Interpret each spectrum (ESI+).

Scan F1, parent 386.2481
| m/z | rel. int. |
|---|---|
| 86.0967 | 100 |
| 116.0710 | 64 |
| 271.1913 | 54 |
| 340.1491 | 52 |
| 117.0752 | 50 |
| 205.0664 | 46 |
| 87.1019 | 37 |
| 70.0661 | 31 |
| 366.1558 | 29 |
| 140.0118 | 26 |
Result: Ion formula probably C18H33N4O5+. The selected precursor is its M+1 isotope peak. tR 612 s.

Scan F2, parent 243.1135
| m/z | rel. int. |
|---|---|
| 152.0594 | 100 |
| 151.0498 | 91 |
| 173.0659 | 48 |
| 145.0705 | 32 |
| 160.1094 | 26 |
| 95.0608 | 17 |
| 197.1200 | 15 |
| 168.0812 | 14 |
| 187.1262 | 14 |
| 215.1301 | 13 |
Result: Neutral losses: C2H5NO2 to 168.0812. Small ions: 95.0608 C5H7N2+. Formula: undetermined. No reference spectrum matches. tR 613 s.

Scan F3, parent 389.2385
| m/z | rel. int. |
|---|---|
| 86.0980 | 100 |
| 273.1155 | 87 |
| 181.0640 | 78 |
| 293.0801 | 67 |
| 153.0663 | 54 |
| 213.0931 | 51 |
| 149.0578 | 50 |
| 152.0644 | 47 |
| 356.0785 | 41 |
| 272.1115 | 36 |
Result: Ion formula probably C17H33N4O6+. Another ion of the same compound would help confirm this. tR 617 s.

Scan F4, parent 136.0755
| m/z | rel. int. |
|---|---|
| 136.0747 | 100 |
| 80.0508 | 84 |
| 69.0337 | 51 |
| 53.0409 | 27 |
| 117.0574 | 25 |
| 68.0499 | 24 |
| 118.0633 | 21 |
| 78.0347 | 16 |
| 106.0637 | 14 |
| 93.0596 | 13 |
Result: Composition C8H10NO+; not identified further. May be an in-source fragment. tR 612 s.

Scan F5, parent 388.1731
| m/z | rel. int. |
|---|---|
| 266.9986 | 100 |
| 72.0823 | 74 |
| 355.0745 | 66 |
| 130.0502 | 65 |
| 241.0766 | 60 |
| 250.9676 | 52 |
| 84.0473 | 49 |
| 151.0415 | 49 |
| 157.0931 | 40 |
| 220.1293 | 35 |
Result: Small ions: 130.0502 C5H8NO3+. Formula: undetermined. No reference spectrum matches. tR 616 s.

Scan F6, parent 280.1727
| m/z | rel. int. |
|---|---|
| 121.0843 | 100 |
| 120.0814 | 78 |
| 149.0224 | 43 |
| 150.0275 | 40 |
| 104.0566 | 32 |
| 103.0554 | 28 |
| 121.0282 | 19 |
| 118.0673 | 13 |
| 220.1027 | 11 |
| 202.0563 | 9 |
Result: Ion formula probably C15H23N2O3+. The selected precursor is its M+1 isotope peak. tR 614 s.

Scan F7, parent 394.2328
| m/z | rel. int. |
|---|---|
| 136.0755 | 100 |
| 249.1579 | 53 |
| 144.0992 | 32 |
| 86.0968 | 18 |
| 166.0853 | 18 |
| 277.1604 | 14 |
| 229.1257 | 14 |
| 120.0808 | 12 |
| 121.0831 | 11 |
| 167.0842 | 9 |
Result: Tentatively Tyr-Leu-Val, CC(C)CC(NC(=O)C(N)Cc1ccc(O)cc1)C(=O)NC(C(=O)O)C(C)C or a related isomer (C20H31N3O5, [M+H]+). Confidence 0.51. tR 612 s.
Structure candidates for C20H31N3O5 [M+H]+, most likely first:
- Tyr-Ile-Val, CCC(C)C(NC(=O)C(N)Cc1ccc(O)cc1)C(=O)NC(C(=O)O)C(C)C 0.15
- Tyr-Leu-Val, CC(C)CC(NC(=O)C(N)Cc1ccc(O)cc1)C(=O)NC(C(=O)O)C(C)C 0.13
- not listed 0.72
Assigned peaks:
- 86.0968 C5H12N+
- 120.0808 C8H10N+
- 136.0755 C8H10NO+

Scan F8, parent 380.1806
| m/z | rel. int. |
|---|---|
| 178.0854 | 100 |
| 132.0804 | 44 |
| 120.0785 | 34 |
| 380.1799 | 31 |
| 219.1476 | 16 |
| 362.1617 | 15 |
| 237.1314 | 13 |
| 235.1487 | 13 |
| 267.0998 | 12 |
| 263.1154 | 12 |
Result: Small ions: 132.0804 C9H10N+. Tentative formulas, best first: C18H26N3O6+ 0.43. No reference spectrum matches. tR 617 s.

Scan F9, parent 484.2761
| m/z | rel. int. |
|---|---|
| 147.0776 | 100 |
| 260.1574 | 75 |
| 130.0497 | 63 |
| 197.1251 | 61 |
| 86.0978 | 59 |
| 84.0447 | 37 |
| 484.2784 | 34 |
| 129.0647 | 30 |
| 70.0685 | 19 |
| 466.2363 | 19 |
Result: Ion formula probably C22H38N5O7+. Confidence 0.70. tR 616 s.
Assigned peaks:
- 84.0447 C4H6NO+
- 130.0497 C5H8NO3+
- 147.0776 C5H11N2O3+
- 197.1251 C5H17N4O4+
- 484.2784 C22H38N5O7+ (precursor)

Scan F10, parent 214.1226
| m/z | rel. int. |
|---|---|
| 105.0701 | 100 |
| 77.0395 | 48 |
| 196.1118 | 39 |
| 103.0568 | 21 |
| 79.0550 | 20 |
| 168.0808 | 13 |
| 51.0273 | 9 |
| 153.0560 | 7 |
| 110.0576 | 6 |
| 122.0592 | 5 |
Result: Likely formula C14H15NO ([M+H]+, ion C14H16NO+). Confidence 0.85. tR 616 s.
Assigned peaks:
- 77.0395 C6H5+
- 79.0550 C6H7+
- 105.0701 C8H9+
- 122.0592 C7H8NO+
- 168.0808 C12H10N+
- 196.1118 C14H14N+

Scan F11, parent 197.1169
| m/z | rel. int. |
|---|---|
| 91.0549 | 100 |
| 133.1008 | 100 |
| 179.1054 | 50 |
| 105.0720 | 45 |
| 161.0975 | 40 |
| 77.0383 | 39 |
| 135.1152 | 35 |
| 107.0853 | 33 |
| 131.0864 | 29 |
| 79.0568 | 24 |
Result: Ion formula probably C11H17O3+. This spectrum alone may not be enough to confirm it. Confidence 0.57. tR 611 s.
Structure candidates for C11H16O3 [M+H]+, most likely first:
- Loliolide, CC1(C)CC(O)CC2(C)OC(=O)C=C12 0.48
- not listed 0.52
Assigned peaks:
- 77.0383 C6H5+
- 91.0549 C7H7+
- 107.0853 C8H11+
- 131.0864 C10H11+
- 133.1008 C10H13+

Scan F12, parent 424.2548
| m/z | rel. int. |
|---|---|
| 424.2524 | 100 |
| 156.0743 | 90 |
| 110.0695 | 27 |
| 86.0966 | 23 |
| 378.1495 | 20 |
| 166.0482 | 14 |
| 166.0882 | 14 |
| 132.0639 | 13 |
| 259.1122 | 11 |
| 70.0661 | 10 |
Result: Small ions: 86.0966 C5H12N+, 70.0661 C4H8N+. Possible markers: 86.0966 (leucine or isoleucine immonium). Formula: undetermined. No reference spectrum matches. tR 612 s.

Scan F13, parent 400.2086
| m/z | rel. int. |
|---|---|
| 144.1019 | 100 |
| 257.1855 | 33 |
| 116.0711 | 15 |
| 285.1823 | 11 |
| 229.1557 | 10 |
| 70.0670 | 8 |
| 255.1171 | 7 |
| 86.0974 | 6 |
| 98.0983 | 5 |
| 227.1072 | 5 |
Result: Small ions: 116.0711 C5H10NO2+, 86.0974 C5H12N+. Formula: undetermined. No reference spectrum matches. tR 611 s.

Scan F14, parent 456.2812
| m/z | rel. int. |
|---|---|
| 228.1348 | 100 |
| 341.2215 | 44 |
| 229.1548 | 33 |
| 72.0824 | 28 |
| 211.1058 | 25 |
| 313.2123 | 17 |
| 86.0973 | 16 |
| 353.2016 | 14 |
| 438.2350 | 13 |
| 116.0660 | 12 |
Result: Ion formula probably C21H38N5O6+. Confidence 0.81. tR 613 s.
Assigned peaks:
- 86.0973 C5H12N+
- 228.1348 C10H18N3O3+
- 229.1548 C11H21N2O3+
- 313.2123 C16H29N2O4+

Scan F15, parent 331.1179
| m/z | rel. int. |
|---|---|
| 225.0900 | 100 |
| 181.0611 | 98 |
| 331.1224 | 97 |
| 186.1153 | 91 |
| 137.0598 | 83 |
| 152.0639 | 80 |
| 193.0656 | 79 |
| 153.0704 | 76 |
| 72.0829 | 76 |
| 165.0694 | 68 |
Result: Formula: undetermined. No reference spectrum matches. tR 614 s.

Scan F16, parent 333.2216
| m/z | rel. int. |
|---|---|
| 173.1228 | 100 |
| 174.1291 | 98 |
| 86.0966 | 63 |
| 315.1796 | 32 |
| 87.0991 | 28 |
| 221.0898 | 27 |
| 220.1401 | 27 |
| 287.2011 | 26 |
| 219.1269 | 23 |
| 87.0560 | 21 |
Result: Small ions: 87.0560 C3H7N2O+, 86.0966 C5H12N+. Possible markers: 86.0966 (leucine or isoleucine immonium). Formula: undetermined. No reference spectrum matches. tR 611 s.

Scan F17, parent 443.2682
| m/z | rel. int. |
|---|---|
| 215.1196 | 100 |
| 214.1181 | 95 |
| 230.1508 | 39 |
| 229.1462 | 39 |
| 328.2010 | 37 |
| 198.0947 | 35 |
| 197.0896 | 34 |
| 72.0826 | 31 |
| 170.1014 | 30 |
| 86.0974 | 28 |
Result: Likely formula C20H35N5O6 ([M+H]+, ion C20H36N5O6+). The selected precursor is its M+1 isotope peak. Confidence 0.88. tR 613 s.

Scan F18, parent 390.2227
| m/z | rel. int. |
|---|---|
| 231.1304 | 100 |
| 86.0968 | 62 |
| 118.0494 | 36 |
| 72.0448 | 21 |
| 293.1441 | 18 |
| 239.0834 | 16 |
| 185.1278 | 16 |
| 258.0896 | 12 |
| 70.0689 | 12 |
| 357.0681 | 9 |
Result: Small ions: 118.0494 C4H8NO3+, 86.0968 C5H12N+, 72.0448 C3H6NO+. Possible markers: 86.0968 (leucine or isoleucine immonium). Formula: undetermined. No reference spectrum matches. tR 611 s.

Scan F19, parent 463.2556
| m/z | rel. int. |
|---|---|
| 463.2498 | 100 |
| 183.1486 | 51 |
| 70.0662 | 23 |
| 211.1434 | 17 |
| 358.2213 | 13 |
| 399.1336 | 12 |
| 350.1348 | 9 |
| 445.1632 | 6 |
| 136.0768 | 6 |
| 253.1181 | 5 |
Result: Small ions: 136.0768 C8H10NO+, 70.0662 C4H8N+. Possible markers: 70.0662 (proline immonium). Formula: undetermined. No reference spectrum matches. tR 615 s.

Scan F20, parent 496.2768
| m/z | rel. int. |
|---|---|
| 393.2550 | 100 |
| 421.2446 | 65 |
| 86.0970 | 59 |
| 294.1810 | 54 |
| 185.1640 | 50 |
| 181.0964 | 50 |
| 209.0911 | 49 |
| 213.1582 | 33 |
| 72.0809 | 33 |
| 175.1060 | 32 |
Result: Neutral losses: C2H5NO2 to 421.2446. Small ions: 86.0970 C5H12N+, 72.0809 C4H10N+. Possible markers: 86.0970 (leucine or isoleucine immonium). Formula: undetermined. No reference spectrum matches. tR 616 s.

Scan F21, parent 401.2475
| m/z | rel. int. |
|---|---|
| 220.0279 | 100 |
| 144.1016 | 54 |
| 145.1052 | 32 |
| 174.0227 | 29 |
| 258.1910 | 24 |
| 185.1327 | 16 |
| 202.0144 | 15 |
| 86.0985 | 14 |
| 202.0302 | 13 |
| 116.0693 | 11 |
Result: Ion formula probably C19H34N3O6+. The selected precursor is its M+1 isotope peak. tR 610 s.

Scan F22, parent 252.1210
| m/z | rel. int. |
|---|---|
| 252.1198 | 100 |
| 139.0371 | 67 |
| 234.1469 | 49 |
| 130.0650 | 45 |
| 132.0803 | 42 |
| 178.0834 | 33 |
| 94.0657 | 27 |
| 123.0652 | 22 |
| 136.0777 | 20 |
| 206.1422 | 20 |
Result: Small ions: 130.0650 C9H8N+, 94.0657 C6H8N+. Possible markers: 130.0650 (indole methylene). Formula: undetermined. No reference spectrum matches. tR 615 s.

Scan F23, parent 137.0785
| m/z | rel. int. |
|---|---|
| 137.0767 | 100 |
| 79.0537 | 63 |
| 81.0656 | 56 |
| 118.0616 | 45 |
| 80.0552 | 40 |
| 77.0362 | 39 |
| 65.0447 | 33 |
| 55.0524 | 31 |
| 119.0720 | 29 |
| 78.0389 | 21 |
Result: Formula: undetermined. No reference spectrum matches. tR 613 s.

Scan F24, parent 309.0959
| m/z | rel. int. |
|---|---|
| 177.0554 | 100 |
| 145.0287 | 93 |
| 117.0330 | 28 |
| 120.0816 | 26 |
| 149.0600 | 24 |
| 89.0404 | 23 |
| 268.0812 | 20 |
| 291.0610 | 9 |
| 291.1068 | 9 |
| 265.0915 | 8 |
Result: Neutral losses: C5H8O4 to 177.0554. Small ions: 120.0816 C8H10N+. Possible markers: 120.0816 (phenylalanine immonium). Formula: undetermined. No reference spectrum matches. tR 613 s.

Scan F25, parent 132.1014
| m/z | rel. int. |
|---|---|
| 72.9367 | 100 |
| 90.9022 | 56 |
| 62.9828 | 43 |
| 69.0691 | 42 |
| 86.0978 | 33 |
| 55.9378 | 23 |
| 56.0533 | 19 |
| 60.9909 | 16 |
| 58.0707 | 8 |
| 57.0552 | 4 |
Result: Composition C6H14NO2+; not identified further. Some main peaks are unassigned, so the spectrum may be mixed. tR 616 s.

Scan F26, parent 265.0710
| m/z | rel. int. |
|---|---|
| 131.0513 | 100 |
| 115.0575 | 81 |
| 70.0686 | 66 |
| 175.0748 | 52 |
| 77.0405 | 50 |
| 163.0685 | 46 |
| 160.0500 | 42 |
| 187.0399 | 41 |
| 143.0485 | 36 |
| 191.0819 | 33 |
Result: Ion formula probably C13H13O6+. Some main peaks are unassigned, so the spectrum may be mixed. tR 617 s.

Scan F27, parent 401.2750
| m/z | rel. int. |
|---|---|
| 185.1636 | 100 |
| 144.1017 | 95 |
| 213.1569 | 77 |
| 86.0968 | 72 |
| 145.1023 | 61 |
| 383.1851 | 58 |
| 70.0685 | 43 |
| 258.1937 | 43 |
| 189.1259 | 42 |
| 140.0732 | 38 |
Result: Small ions: 145.1023 C11H13+, 86.0968 C5H12N+. Possible markers: 86.0968 (leucine or isoleucine immonium). Formula: undetermined. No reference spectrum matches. tR 616 s.

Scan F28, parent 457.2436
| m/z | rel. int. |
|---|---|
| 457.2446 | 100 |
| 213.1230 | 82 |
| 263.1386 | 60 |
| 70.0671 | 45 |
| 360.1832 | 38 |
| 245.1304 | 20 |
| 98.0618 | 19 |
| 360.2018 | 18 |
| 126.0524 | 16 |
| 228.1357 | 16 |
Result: Ion formula probably C24H33N4O5+. Confidence 0.57. tR 615 s.
Assigned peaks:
- 213.1230 C10H17N2O3+
- 245.1304 C14H17N2O2+
- 263.1386 C14H19N2O3+
- 457.2446 C24H33N4O5+ (precursor)

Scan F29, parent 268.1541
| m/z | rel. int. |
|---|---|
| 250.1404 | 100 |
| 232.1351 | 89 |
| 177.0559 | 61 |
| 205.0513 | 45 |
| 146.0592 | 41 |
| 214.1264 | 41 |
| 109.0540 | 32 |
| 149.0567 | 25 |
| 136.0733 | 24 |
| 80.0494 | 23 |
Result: Likely formula C14H21NO4 ([M+H]+, ion C14H22NO4+). tR 611 s.

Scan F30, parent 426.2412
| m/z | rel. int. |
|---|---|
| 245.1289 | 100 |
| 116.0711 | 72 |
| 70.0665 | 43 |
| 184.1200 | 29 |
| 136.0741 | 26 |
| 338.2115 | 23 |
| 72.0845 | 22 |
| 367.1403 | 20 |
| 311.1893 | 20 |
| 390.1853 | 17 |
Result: Ion formula probably C20H33N4O6+. The selected precursor is its M+1 isotope peak. Confidence 0.76. tR 610 s.

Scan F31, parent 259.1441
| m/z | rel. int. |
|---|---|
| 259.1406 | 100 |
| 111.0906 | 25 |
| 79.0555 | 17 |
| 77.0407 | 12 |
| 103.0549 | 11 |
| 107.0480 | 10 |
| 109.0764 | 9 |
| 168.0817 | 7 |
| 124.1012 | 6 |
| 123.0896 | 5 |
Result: Neutral losses: C3H9NO2 to 168.0817. Small ions: 109.0764 C6H9N2+, 103.0549 C8H7+. Formula: undetermined. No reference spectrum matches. tR 616 s.

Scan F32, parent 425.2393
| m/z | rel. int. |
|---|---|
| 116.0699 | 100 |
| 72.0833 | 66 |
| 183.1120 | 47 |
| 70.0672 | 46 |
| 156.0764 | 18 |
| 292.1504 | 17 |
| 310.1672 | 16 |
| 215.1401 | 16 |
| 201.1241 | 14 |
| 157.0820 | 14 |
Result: Ion formula probably C20H33N4O6+. Confidence 0.81. tR 611 s.
Assigned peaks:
- 116.0699 C5H10NO2+
- 156.0764 C6H10N3O2+
- 183.1120 C9H15N2O2+
- 201.1241 C9H17N2O3+
- 215.1401 C10H19N2O3+
- 292.1504 C11H22N3O6+
- 310.1672 C16H24NO5+

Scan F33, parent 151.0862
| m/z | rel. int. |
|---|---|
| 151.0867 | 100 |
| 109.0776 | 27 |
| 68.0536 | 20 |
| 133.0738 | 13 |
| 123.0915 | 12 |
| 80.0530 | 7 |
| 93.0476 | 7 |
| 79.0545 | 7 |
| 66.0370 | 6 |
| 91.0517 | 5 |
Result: Likely formula C8H10N2O ([M+H]+, ion C8H11N2O+). tR 613 s.

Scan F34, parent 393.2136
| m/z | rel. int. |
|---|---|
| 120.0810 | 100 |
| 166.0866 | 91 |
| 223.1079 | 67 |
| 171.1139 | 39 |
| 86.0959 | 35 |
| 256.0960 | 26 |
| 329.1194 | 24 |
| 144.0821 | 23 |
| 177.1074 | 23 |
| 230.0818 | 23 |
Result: Small ions: 144.0821 C10H10N+, 120.0810 C8H10N+, 86.0959 C5H12N+. Possible markers: 120.0810 (phenylalanine immonium), 86.0959 (leucine or isoleucine immonium). Formula: undetermined. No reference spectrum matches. tR 614 s.

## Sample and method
Source given for the study: vinegar
MS platform: Agilent 5977B,  TripleTOF5600
Material: commercial vinegar
Project: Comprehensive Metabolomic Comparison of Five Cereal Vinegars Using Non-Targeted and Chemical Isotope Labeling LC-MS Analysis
